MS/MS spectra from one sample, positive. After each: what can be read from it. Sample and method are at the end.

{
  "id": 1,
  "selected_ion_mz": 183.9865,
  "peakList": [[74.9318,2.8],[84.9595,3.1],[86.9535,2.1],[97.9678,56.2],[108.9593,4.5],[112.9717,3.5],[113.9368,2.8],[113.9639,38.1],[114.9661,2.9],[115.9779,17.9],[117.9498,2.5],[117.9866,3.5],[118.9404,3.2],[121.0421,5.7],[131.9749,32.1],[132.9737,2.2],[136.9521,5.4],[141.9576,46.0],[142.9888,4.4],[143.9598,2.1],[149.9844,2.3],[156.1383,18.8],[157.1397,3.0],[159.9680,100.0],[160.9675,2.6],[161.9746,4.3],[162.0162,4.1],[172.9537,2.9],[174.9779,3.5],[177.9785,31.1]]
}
Likely inorganic or metal-containing ion. (p = 0.80). tR 125 s.

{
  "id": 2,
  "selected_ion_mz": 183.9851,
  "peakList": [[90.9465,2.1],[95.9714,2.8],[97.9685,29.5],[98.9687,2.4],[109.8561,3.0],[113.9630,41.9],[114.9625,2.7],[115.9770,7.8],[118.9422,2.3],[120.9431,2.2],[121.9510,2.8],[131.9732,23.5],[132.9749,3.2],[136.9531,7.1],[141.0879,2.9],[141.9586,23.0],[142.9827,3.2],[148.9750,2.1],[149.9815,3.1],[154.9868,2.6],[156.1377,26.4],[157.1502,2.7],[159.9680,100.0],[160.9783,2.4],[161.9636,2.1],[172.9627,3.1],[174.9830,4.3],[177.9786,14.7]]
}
Likely inorganic or metal-containing ion. (p = 0.80). tR 125 s.

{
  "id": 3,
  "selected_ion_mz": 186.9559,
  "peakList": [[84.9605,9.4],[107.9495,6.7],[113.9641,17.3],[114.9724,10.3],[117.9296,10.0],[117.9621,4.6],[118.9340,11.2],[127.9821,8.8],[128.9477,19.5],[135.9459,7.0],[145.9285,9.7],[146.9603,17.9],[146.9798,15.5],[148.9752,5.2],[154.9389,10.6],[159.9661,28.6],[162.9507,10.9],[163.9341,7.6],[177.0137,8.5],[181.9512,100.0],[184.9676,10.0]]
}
Likely inorganic or metal-containing ion. (p = 0.65). tR 128 s.

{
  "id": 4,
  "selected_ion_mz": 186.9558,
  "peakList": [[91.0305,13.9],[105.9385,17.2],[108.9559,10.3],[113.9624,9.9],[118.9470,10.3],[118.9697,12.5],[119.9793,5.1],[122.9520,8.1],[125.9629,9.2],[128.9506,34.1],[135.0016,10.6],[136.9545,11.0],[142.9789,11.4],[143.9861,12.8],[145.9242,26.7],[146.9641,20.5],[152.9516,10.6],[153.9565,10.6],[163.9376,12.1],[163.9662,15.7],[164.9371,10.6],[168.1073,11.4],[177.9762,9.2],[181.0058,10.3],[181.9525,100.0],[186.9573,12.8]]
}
Likely inorganic or metal-containing ion. (p = 0.65). tR 129 s.

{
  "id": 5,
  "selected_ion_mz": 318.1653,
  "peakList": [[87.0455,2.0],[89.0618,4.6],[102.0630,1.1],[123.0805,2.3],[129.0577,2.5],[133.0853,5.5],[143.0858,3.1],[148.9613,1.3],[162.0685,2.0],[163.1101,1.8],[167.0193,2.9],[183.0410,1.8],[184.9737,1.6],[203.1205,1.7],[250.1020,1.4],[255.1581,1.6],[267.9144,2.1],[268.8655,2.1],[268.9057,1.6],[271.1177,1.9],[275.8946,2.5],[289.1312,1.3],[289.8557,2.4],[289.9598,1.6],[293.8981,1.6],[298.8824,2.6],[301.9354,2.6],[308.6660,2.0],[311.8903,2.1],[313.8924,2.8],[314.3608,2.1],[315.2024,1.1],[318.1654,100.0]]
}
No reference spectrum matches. No formula scored well. Losses from the precursor: C5H8 to 250.1020. tR 133 s.

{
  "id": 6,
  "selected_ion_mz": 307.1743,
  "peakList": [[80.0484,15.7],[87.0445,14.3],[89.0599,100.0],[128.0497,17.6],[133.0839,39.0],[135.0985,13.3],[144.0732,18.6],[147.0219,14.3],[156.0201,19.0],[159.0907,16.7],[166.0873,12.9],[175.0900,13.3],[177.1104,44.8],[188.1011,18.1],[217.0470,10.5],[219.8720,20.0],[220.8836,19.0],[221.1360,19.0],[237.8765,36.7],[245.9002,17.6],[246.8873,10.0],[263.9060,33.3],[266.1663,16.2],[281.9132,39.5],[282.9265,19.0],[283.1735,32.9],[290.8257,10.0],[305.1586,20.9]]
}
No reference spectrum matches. No formula scored well. tR 135 s.

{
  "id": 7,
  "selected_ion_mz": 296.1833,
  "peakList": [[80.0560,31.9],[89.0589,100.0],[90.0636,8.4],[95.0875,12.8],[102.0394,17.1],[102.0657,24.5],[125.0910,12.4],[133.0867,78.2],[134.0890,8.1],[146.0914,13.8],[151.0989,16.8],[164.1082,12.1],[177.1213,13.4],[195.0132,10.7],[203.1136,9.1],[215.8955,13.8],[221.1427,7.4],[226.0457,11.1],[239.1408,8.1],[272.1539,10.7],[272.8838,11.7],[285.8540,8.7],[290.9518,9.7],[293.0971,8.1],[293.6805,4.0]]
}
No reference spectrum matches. No formula scored well. tR 136 s.

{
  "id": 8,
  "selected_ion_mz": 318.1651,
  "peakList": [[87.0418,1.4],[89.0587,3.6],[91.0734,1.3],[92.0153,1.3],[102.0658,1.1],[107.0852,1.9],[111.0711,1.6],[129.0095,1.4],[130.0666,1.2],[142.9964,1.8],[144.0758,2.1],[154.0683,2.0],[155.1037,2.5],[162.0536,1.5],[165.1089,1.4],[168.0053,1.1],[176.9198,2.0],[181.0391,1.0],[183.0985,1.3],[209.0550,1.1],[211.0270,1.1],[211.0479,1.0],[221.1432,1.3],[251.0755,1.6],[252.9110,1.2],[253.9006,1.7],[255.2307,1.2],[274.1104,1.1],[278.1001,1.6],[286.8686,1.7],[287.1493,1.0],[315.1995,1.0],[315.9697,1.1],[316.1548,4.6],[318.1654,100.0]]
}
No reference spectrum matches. No formula scored well. tR 136 s.

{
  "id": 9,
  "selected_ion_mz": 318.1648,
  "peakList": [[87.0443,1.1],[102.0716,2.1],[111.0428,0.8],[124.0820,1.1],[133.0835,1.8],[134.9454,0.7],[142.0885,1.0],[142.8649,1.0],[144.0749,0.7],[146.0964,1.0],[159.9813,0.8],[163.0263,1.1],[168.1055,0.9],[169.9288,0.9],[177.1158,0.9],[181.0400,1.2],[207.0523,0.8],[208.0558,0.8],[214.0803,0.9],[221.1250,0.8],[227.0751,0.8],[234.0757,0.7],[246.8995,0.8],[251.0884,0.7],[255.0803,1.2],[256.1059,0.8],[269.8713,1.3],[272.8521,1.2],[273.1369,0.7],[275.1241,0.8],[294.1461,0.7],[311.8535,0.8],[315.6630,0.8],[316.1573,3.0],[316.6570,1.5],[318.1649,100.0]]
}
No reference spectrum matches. No formula scored well. tR 137 s.

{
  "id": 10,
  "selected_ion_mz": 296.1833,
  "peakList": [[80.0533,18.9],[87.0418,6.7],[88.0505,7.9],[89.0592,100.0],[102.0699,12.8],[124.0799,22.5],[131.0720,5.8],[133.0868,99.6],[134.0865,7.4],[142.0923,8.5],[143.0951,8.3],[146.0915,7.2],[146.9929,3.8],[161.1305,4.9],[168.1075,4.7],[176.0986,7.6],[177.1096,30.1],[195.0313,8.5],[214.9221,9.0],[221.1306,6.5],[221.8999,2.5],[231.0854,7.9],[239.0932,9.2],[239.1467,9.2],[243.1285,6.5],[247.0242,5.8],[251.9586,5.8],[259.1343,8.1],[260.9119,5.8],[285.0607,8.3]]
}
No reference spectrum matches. No formula scored well. tR 138 s.

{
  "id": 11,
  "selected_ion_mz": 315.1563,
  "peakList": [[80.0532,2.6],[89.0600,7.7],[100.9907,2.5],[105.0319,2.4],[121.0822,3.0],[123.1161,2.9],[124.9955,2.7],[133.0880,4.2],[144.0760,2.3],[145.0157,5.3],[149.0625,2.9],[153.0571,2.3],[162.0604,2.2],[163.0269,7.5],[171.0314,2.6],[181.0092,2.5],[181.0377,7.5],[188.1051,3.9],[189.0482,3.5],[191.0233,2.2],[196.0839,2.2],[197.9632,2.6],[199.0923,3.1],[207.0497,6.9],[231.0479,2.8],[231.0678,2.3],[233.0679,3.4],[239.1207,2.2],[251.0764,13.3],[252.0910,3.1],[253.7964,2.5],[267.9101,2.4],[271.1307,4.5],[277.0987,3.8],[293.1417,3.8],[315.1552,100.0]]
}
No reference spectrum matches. No formula scored well. tR 138 s.

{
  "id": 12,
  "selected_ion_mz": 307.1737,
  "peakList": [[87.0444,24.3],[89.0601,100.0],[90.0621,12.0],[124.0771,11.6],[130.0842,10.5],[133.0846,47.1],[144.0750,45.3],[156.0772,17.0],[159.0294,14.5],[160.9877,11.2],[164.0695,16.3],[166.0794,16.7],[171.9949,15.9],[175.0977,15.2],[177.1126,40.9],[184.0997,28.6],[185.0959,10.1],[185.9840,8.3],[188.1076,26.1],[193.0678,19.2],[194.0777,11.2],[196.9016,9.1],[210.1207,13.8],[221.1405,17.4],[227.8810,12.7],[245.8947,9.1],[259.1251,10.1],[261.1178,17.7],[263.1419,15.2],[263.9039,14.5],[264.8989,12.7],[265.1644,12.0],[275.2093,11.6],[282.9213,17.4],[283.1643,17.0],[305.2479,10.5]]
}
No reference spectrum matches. No formula scored well. tR 138 s.

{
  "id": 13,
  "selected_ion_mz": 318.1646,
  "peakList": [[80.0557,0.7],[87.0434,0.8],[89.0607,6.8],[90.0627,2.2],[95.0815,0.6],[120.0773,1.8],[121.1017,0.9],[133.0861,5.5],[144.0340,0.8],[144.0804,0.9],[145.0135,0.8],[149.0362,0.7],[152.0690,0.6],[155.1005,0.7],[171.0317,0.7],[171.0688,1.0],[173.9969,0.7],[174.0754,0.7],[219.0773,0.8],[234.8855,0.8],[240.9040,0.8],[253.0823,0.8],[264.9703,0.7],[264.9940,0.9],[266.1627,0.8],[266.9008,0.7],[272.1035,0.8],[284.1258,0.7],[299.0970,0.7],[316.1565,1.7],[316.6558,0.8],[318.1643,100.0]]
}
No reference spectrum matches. No formula scored well. tR 139 s.

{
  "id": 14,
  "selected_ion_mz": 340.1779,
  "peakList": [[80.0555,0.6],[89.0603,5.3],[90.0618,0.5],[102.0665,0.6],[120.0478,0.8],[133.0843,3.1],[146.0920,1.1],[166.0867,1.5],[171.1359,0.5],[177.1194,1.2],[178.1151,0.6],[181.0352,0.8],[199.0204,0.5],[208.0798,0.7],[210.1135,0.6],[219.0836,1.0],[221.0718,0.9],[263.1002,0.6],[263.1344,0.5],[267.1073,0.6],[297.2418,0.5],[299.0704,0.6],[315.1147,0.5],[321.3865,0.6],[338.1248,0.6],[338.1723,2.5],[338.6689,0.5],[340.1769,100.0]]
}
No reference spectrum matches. No formula scored well. tR 141 s.

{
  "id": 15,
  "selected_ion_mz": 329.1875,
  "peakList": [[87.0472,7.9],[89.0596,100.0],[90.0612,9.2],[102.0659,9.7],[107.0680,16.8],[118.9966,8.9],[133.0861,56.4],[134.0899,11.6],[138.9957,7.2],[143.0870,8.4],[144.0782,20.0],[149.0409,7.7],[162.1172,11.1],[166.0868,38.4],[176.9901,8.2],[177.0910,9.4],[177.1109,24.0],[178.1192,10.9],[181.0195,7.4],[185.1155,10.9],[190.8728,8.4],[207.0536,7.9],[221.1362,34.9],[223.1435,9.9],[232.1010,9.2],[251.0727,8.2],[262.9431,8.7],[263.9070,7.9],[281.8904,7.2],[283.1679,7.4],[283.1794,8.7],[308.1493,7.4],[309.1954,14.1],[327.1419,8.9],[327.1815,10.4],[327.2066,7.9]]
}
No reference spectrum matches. No formula scored well. tR 141 s.

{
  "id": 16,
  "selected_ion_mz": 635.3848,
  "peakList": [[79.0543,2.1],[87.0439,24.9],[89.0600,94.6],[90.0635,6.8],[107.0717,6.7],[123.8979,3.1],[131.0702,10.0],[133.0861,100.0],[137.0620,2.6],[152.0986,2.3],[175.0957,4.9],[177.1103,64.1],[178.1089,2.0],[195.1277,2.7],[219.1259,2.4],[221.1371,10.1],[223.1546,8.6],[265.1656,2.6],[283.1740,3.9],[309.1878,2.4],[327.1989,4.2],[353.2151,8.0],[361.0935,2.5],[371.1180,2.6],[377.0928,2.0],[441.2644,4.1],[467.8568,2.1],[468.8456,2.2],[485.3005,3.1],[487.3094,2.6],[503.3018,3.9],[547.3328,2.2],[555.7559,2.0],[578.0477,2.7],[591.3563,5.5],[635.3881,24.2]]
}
Likely HO-PEG14-OH, OCCOCCOCCOCCOCCOCCOCCOCCOCCOCCOCCOCCOCCOCCO (C28H58O15, [M+H]+). Likely class: Organooxygen compounds. (p = 0.79). tR 141 s.
Chance of each structure for C28H58O15 [M+H]+: HO-PEG14-OH, OCCOCCOCCOCCOCCOCCOCCOCCOCCOCCOCCOCCOCCOCCO: 0.79 | other: 0.21

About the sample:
Organism: Homo sapiens
Acquired on: maXis
Study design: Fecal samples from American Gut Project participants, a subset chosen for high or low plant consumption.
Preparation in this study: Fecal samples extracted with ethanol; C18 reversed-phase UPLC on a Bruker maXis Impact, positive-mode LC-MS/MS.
Extract: ethanol
Method: C18 RP-UPLC, Bruker maXis Impact, positive mode
Material: feces
Data set: AGP high/low plant consumption subset
